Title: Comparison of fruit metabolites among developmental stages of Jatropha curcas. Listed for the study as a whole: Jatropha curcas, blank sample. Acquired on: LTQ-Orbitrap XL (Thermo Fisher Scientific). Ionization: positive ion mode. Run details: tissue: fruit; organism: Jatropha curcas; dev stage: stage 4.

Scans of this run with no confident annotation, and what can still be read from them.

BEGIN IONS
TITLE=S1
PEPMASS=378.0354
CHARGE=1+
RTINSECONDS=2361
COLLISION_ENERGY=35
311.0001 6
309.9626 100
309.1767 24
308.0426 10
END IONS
Likely inorganic or metal-containing ion. A better scan would help confirm this.

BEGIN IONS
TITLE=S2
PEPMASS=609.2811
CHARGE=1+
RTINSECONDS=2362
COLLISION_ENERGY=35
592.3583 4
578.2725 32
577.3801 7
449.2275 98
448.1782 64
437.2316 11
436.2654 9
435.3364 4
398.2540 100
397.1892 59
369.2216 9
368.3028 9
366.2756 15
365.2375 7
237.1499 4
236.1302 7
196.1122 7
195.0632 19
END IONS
Best ion formula, uncertain: C33H41N2O9+. A better scan would help confirm this.
Annotated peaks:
m/z 449.2275 C23H33N2O7+
m/z 448.1782 C26H26NO6+
m/z 196.1122 C14H14N+

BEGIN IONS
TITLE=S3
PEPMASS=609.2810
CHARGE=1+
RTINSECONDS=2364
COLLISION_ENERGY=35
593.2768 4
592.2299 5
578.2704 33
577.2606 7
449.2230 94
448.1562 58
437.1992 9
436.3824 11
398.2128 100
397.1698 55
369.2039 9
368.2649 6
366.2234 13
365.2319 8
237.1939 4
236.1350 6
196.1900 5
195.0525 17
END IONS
Tentatively Reserpine, COC(=O)C1C2CC3c4[nH]c5cc(OC)ccc5c4CCN3CC2CC(OC(=O)c2cc(OC)c(OC)c(OC)c2)C1OC (C33H40N2O9, [M+H]+). A better scan would help confirm this.
Possible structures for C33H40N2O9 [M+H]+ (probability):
Reserpine, COC(=O)C1C2CC3c4[nH]c5cc(OC)ccc5c4CCN3CC2CC(OC(=O)c2cc(OC)c(OC)c(OC)c2)C1OC, p=0.58
Methoserpidine, COC(=O)C1C2CC3c4[nH]c5ccc(OC)cc5c4CCN3CC2CC(OC(=O)c2cc(OC)c(OC)c(OC)c2)C1OC, p=0.11
something else, p=0.31
Annotated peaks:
m/z 449.2230 C30H29N2O2+
m/z 448.1562 C22H26NO9+
m/z 437.1992 C26H29O6+
m/z 398.2128 C27H28NO2+
m/z 366.2234 C27H28N+

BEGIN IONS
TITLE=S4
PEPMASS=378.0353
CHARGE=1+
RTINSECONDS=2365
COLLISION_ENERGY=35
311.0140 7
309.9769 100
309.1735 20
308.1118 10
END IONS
Likely inorganic or metal-containing ion. A better scan would help confirm this.

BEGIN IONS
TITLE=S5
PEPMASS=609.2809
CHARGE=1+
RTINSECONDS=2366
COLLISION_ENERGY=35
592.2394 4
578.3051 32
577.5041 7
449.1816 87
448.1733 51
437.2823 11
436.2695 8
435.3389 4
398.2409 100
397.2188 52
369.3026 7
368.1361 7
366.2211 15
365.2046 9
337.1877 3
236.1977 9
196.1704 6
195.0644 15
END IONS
Tentatively Reserpine, COC(=O)C1C2CC3c4[nH]c5cc(OC)ccc5c4CCN3CC2CC(OC(=O)c2cc(OC)c(OC)c(OC)c2)C1OC (C33H40N2O9, [M+H]+).
Possible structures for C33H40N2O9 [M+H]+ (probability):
Reserpine, COC(=O)C1C2CC3c4[nH]c5cc(OC)ccc5c4CCN3CC2CC(OC(=O)c2cc(OC)c(OC)c(OC)c2)C1OC, p=0.56
something else, p=0.44
Annotated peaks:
m/z 449.1816 C23H29O9+
m/z 448.1733 C26H26NO6+
m/z 368.1361 C17H22NO8+
m/z 366.2211 C27H28N+
m/z 196.1704 C12H22NO+
m/z 195.0644 C10H11O4+

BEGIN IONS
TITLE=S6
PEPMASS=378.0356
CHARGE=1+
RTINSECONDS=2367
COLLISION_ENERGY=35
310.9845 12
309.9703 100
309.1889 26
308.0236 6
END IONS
Likely inorganic or metal-containing ion.

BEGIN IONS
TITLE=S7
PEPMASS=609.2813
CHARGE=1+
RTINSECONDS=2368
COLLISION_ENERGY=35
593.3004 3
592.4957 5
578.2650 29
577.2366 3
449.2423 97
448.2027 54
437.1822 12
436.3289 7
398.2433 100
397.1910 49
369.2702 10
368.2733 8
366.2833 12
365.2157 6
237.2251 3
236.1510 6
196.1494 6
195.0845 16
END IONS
Tentatively Reserpine, COC(=O)C1C2CC3c4[nH]c5cc(OC)ccc5c4CCN3CC2CC(OC(=O)c2cc(OC)c(OC)c(OC)c2)C1OC (C33H40N2O9, [M+H]+). A better scan would help confirm this.
Possible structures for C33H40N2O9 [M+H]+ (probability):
Reserpine, COC(=O)C1C2CC3c4[nH]c5cc(OC)ccc5c4CCN3CC2CC(OC(=O)c2cc(OC)c(OC)c(OC)c2)C1OC, p=0.58
Methoserpidine, COC(=O)C1C2CC3c4[nH]c5ccc(OC)cc5c4CCN3CC2CC(OC(=O)c2cc(OC)c(OC)c(OC)c2)C1OC, p=0.11
something else, p=0.31
Annotated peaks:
m/z 449.2423 C27H33N2O4+
m/z 437.1822 C22H29O9+
m/z 397.1910 C26H25N2O2+
m/z 365.2157 C17H33O8+
m/z 236.1510 C10H22NO5+
m/z 195.0845 C7H15O6+

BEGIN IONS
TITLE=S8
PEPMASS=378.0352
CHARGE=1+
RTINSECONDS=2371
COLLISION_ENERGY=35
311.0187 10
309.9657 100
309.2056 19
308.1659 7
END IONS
Likely inorganic or metal-containing ion. A better scan would help confirm this.

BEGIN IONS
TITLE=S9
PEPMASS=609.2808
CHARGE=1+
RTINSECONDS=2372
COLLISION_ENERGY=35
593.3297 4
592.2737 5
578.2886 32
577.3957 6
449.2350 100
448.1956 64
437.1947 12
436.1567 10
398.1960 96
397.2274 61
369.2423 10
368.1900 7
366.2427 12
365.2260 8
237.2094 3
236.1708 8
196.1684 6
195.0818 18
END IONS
Tentatively Reserpine, COC(=O)C1C2CC3c4[nH]c5cc(OC)ccc5c4CCN3CC2CC(OC(=O)c2cc(OC)c(OC)c(OC)c2)C1OC (C33H40N2O9, [M+H]+). A better scan would help confirm this.
Possible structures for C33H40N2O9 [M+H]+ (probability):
Reserpine, COC(=O)C1C2CC3c4[nH]c5cc(OC)ccc5c4CCN3CC2CC(OC(=O)c2cc(OC)c(OC)c(OC)c2)C1OC, p=0.58
Methoserpidine, COC(=O)C1C2CC3c4[nH]c5ccc(OC)cc5c4CCN3CC2CC(OC(=O)c2cc(OC)c(OC)c(OC)c2)C1OC, p=0.11
something else, p=0.31
Annotated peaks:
m/z 448.1956 C23H30NO8+
m/z 436.1567 C21H26NO9+
m/z 398.1960 C23H28NO5+
m/z 397.2274 C27H29N2O+
m/z 369.2423 C24H33O3+
m/z 368.1900 C15H30NO9+
m/z 366.2427 C24H32NO2+
m/z 196.1684 C12H22NO+
m/z 195.0818 C14H11O+

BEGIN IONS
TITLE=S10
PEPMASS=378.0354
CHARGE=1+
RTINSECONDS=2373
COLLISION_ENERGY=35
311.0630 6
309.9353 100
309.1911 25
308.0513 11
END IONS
Likely inorganic or metal-containing ion. A better scan would help confirm this.

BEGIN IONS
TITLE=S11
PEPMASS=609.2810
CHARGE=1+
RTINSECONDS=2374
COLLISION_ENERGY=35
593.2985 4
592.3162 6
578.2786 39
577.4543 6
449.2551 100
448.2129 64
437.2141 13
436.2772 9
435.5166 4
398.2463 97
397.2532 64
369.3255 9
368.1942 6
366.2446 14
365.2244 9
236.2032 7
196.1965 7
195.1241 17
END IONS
Tentatively Reserpine, COC(=O)C1C2CC3c4[nH]c5cc(OC)ccc5c4CCN3CC2CC(OC(=O)c2cc(OC)c(OC)c(OC)c2)C1OC (C33H40N2O9, [M+H]+). A better scan would help confirm this.
Possible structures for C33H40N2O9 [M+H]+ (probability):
Reserpine, COC(=O)C1C2CC3c4[nH]c5cc(OC)ccc5c4CCN3CC2CC(OC(=O)c2cc(OC)c(OC)c(OC)c2)C1OC, p=0.58
Methoserpidine, COC(=O)C1C2CC3c4[nH]c5ccc(OC)cc5c4CCN3CC2CC(OC(=O)c2cc(OC)c(OC)c(OC)c2)C1OC, p=0.11
something else, p=0.31
Annotated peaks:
m/z 448.2129 C27H30NO5+
m/z 398.2463 C28H32NO+
m/z 366.2446 C24H32NO2+
m/z 236.2032 C15H26NO+
m/z 195.1241 C8H19O5+

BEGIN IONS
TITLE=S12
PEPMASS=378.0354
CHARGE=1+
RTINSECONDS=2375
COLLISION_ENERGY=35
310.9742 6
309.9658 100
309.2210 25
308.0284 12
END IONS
Likely inorganic or metal-containing ion. A better scan would help confirm this.

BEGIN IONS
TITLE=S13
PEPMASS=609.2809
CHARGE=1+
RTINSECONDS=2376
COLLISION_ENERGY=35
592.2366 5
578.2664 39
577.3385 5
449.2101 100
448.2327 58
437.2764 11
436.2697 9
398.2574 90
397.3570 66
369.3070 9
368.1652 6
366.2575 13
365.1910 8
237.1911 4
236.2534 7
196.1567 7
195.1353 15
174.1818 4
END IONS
Tentatively Reserpine, COC(=O)C1C2CC3c4[nH]c5cc(OC)ccc5c4CCN3CC2CC(OC(=O)c2cc(OC)c(OC)c(OC)c2)C1OC (C33H40N2O9, [M+H]+). A better scan would help confirm this.
Possible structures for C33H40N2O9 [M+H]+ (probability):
Reserpine, COC(=O)C1C2CC3c4[nH]c5cc(OC)ccc5c4CCN3CC2CC(OC(=O)c2cc(OC)c(OC)c(OC)c2)C1OC, p=0.58
Methoserpidine, COC(=O)C1C2CC3c4[nH]c5ccc(OC)cc5c4CCN3CC2CC(OC(=O)c2cc(OC)c(OC)c(OC)c2)C1OC, p=0.11
something else, p=0.31
Annotated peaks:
m/z 448.2327 C24H34NO7+
m/z 368.1652 C25H22NO2+
m/z 195.1353 C7H19N2O4+

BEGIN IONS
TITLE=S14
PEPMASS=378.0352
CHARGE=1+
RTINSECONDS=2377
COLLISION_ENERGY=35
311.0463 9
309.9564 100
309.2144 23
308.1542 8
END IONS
Likely inorganic or metal-containing ion. A better scan would help confirm this.

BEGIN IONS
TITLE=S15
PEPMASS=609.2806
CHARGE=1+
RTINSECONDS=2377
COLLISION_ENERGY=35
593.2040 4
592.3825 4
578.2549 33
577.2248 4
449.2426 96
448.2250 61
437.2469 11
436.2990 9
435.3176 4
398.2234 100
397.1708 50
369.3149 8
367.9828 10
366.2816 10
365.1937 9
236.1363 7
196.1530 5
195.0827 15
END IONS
Tentatively Reserpine, COC(=O)C1C2CC3c4[nH]c5cc(OC)ccc5c4CCN3CC2CC(OC(=O)c2cc(OC)c(OC)c(OC)c2)C1OC (C33H40N2O9, [M+H]+). A better scan would help confirm this.
Possible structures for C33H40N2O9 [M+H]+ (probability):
Reserpine, COC(=O)C1C2CC3c4[nH]c5cc(OC)ccc5c4CCN3CC2CC(OC(=O)c2cc(OC)c(OC)c(OC)c2)C1OC, p=0.58
Methoserpidine, COC(=O)C1C2CC3c4[nH]c5ccc(OC)cc5c4CCN3CC2CC(OC(=O)c2cc(OC)c(OC)c(OC)c2)C1OC, p=0.11
something else, p=0.31
Annotated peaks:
m/z 449.2426 C27H33N2O4+
m/z 448.2250 C31H30NO2+
m/z 366.2816 C25H36NO+

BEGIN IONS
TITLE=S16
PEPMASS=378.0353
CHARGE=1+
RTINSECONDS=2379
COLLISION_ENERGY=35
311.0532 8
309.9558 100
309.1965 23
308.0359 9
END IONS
Likely inorganic or metal-containing ion. A better scan would help confirm this.

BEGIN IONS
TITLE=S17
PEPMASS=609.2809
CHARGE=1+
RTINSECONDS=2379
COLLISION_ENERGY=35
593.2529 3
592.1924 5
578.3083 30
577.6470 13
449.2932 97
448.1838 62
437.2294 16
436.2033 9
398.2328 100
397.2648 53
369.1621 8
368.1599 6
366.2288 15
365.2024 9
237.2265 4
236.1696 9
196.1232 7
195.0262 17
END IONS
Tentatively Reserpine, COC(=O)C1C2CC3c4[nH]c5cc(OC)ccc5c4CCN3CC2CC(OC(=O)c2cc(OC)c(OC)c(OC)c2)C1OC (C33H40N2O9, [M+H]+). A better scan would help confirm this.
Possible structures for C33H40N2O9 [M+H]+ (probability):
Reserpine, COC(=O)C1C2CC3c4[nH]c5cc(OC)ccc5c4CCN3CC2CC(OC(=O)c2cc(OC)c(OC)c(OC)c2)C1OC, p=0.58
Methoserpidine, COC(=O)C1C2CC3c4[nH]c5ccc(OC)cc5c4CCN3CC2CC(OC(=O)c2cc(OC)c(OC)c(OC)c2)C1OC, p=0.11
something else, p=0.31
Annotated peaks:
m/z 398.2328 C24H32NO4+
m/z 397.2648 C28H33N2+
m/z 366.2288 C20H32NO5+
m/z 365.2024 C26H25N2+
m/z 195.0262 C4H7N2O7+

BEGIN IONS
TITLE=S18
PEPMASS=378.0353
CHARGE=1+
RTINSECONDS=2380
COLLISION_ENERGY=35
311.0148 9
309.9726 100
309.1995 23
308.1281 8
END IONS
Likely inorganic or metal-containing ion. A better scan would help confirm this.

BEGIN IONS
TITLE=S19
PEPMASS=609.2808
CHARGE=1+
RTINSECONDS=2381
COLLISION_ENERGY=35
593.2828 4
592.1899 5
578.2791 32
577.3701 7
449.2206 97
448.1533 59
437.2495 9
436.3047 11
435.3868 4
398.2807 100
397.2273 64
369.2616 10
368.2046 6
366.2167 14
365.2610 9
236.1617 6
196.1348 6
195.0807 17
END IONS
Best ion formula, uncertain: C33H41N2O9+. A better scan would help confirm this.
Annotated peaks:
m/z 397.2273 C27H29N2O+
m/z 368.2046 C19H30NO6+
m/z 196.1348 C11H18NO2+
m/z 195.0807 C14H11O+

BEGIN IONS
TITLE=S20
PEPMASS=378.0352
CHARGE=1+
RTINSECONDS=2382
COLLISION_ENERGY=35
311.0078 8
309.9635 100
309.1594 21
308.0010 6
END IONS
Likely inorganic or metal-containing ion. A better scan would help confirm this.

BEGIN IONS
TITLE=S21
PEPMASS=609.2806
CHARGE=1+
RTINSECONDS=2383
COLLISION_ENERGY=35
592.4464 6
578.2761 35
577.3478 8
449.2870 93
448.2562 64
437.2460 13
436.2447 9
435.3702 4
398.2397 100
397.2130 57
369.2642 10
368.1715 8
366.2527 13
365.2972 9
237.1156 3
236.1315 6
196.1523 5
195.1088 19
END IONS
Best ion formula, uncertain: C33H41N2O9+.

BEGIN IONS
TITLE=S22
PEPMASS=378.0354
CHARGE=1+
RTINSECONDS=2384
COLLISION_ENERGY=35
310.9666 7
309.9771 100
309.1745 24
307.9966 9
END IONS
Likely inorganic or metal-containing ion.

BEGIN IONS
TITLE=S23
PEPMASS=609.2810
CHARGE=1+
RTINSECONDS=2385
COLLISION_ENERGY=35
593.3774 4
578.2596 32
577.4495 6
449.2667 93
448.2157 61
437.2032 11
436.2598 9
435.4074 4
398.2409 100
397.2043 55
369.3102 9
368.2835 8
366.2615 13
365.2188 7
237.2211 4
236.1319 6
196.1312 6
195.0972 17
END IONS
Tentatively Reserpine, COC(=O)C1C2CC3c4[nH]c5cc(OC)ccc5c4CCN3CC2CC(OC(=O)c2cc(OC)c(OC)c(OC)c2)C1OC (C33H40N2O9, [M+H]+). A better scan would help confirm this.
Possible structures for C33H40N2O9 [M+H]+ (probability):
Reserpine, COC(=O)C1C2CC3c4[nH]c5cc(OC)ccc5c4CCN3CC2CC(OC(=O)c2cc(OC)c(OC)c(OC)c2)C1OC, p=0.52
Methoserpidine, COC(=O)C1C2CC3c4[nH]c5ccc(OC)cc5c4CCN3CC2CC(OC(=O)c2cc(OC)c(OC)c(OC)c2)C1OC, p=0.07
something else, p=0.41
Annotated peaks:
m/z 237.2211 C16H29O+
m/z 195.0972 C6H15N2O5+

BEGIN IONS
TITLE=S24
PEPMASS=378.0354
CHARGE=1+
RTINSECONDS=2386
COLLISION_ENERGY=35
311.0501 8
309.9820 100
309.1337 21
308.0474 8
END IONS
Likely inorganic or metal-containing ion.

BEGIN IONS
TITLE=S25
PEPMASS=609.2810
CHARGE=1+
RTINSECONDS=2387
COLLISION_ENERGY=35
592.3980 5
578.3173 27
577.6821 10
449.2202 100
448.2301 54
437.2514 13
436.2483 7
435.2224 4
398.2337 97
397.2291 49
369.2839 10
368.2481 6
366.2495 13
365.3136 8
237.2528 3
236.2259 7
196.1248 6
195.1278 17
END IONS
Tentatively Reserpine, COC(=O)C1C2CC3c4[nH]c5cc(OC)ccc5c4CCN3CC2CC(OC(=O)c2cc(OC)c(OC)c(OC)c2)C1OC (C33H40N2O9, [M+H]+). A better scan would help confirm this.
Possible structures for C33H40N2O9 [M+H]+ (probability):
Reserpine, COC(=O)C1C2CC3c4[nH]c5cc(OC)ccc5c4CCN3CC2CC(OC(=O)c2cc(OC)c(OC)c(OC)c2)C1OC, p=0.52
Methoserpidine, COC(=O)C1C2CC3c4[nH]c5ccc(OC)cc5c4CCN3CC2CC(OC(=O)c2cc(OC)c(OC)c(OC)c2)C1OC, p=0.07
something else, p=0.41
Annotated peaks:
m/z 436.2483 C27H34NO4+
m/z 398.2337 C24H32NO4+
m/z 397.2291 C27H29N2O+
